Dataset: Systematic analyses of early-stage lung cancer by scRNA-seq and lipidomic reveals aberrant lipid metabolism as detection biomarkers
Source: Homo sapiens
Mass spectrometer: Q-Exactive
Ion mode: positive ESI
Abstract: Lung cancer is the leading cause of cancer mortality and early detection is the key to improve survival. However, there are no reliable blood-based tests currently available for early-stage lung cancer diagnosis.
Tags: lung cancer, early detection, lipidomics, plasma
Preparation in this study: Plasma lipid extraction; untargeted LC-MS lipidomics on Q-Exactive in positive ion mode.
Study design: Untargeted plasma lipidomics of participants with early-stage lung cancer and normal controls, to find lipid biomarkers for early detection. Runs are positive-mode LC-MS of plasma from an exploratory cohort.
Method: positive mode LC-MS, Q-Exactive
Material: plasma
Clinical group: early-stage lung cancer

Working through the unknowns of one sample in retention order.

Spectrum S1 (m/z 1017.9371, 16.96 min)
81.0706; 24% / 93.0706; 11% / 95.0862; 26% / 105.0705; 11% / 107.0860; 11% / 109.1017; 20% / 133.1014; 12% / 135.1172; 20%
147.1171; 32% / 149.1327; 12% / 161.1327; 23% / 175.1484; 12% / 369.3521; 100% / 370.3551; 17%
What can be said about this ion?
Small ions: 135.1172 C10H15+, 109.1017 C8H13+, 107.0860 C8H11+, 105.0705 C8H9+, 95.0862 C7H11+, 93.0706 C7H9+, 81.0706 C6H9+.

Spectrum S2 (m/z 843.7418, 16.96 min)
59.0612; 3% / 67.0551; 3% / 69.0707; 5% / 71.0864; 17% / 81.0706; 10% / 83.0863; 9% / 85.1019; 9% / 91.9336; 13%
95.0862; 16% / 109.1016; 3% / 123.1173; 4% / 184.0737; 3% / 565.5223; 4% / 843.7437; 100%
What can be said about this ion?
Small ions: 123.1173 C9H15+, 109.1016 C8H13+, 95.0862 C7H11+, 85.1019 C6H13+, 83.0863 C6H11+, 81.0706 C6H9+, 71.0864 C5H11+, 69.0707 C5H9+, 67.0551 C5H7+, 59.0612 C2H7N2+.

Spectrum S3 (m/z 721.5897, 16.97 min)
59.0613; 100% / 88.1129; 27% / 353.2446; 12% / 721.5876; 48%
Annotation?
Best ion formula, uncertain: C49H78NaO2+. A better scan would help confirm this. Much of the strong signal is not assigned to this ion.
